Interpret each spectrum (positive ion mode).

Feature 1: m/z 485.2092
top [>50%]: 172.096	254.100 | high [15-50%]: 255.104	101.063 | mid [4-15%]: 194.079 [C8H13NNaO3+]	253.956	444.272	173.102	460.792	87.060	437.110	361.278	224.895	475.100	372.838	149.934	228.873	158.086
Interpretation: Ion formula probably C20H34N2NaO10+. This scan alone may not settle the call. Eluted at 2.8 min.

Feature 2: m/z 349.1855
top [>50%]: 155.071 [C8H11O3+] | high [15-50%]: 173.080 [C8H13O4+]	111.044 [C6H7O2+]	217.107 [C10H17O5+] | mid [4-15%]: 156.074	113.060 [C6H9O2+]	99.047	137.058 [C8H9O2+]	101.060 [C5H9O2+]	127.075 [C7H11O2+]	83.049 [C5H7O+]	349.181	261.135 [C12H21O6+] | low [<4%]: 112.048	174.085	89.062	89.026	133.085
Interpretation: Ion C16H29O8+, likely [M+H]+ of C16H28O8; structure open. Eluted at 3.8 min.

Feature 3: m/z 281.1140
top [>50%]: 193.097 [C10H13N2O2+]	219.077 [C11H11N2O3+]	147.056 [C8H7N2O+]	175.050 [C9H7N2O2+] | high [15-50%]: 121.077 [C7H9N2+]	237.088 [C11H13N2O4+]	106.065 [C7H8N+]	149.072 [C8H9N2O+]	132.044 [C8H6NO+] | mid [4-15%]: 194.100	220.080	193.061 [C9H9N2O3+]	148.059	176.053	150.054 [C8H8NO2+]	104.050 [C7H6N+]	160.052	120.045 [C7H6NO+]
Interpretation: Ion C13H17N2O5+, likely [M+H]+ of C13H16N2O5; structure open. Eluted at 3.5 min.
Structure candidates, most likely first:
  Cc1ccc(NC(=O)OCCO)cc1NC(=O)OCCO as [M+H-H2O]+: 0.11
  C=COC(=O)Nc1cc(NC(=O)OCCO)ccc1C as [M+H]+ (in silico): 0.03
  something else: 0.86

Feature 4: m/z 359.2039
top [>50%]: 359.204 [C16H32NaO7+ (precursor)] | high [15-50%]: 317.157 [C13H26NaO7+] | low [<4%]: 318.156	291.179 [C14H27O6+]	249.181 [C14H26NaO2+]	109.029 [C6H5O2+]	305.940	111.048	357.154	149.076	344.153	105.033	112.990	288.989	241.892	165.938	174.999	186.975
Interpretation: Ion C16H32NaO7+, likely [M+Na]+ of C16H32O7; structure open. Another ion of the same compound would help confirm this. Eluted at 3.9 min.

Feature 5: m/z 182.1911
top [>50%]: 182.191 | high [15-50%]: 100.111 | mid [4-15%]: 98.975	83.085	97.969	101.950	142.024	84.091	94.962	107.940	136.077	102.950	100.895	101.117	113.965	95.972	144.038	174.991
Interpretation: Ion formula probably C12H24N+. Eluted at 3.2 min.

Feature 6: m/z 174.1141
top [>50%]: 100.076 [C5H10NO+] | high [15-50%]: 174.112 [C8H16NO3+ (precursor)]	101.079	114.092 [C6H12NO+] | mid [4-15%]: 146.118 [C7H16NO2+]	98.060 [C5H8NO+]	84.081 [C5H10N+]	80.946	115.104	100.038 [C4H6NO2+]	118.929	121.079	157.075	132.984	132.063	92.899	97.978	149.103
Interpretation: Ion C8H16NO3+, likely [M+H]+ of C8H15NO3; structure open. This scan alone may not settle the call. Eluted at 0.3 min.

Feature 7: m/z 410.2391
top [>50%]: 155.071 [C8H11O3+]	173.081 [C8H13O4+] | high [15-50%]: 261.133 [C12H21O6+]	217.107 [C10H17O5+]	111.045 [C6H7O2+] | mid [4-15%]: 393.211 [C18H33O9+]	305.159 [C14H25O7+]	156.073	127.075 [C7H11O2+]	174.085	199.096 [C10H15O4+]	349.187 [C16H29O8+] | low [<4%]: 137.061	394.213	101.060	218.111	410.239 [C18H36NO9+ (precursor)]	262.137
Interpretation: Ion C18H36NO9+, likely [M+NH4]+ of C18H32O9; structure open. Eluted at 3.9 min.
Structure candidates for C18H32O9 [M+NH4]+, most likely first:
  O=C1CCCCC(=O)OCCOCCOCCOCCOCCOCCO1 (in silico): 0.12
  something else: 0.88

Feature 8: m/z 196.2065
top [>50%]: 196.205 [C13H26N+ (precursor)] | high [15-50%]: 114.129 [C7H16N+ from *N(C)C1CCCCC1] | mid [4-15%]: 83.086 [C6H11+ from *C1CCCCC1]	106.072	112.115	74.930	127.950	114.058	158.917	132.081	176.929	123.084	101.948	186.926	107.049	156.062	156.965	157.948
Interpretation: [M+H]+ of C13H25N, probably N,N-Dicyclohexylmethylamine, CN(C1CCCCC1)C1CCCCC1. Likely class: Organonitrogen compounds. This scan alone may not settle the call. Eluted at 3.3 min.
Structure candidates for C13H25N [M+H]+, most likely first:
  N,N-Dicyclohexylmethylamine, CN(C1CCCCC1)C1CCCCC1: 0.82
  N-hept-6-enylcyclohexanamine, C=CCCCCCNC1CCCCC1: 0.05
  something else: 0.13

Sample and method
MS platform: maXis
This injection: run type: blank; method: C18 reversed phase, positive mode, LC-MS/MS, maXis Impact
Dataset: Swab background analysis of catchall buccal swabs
Keywords: Swab background
Repository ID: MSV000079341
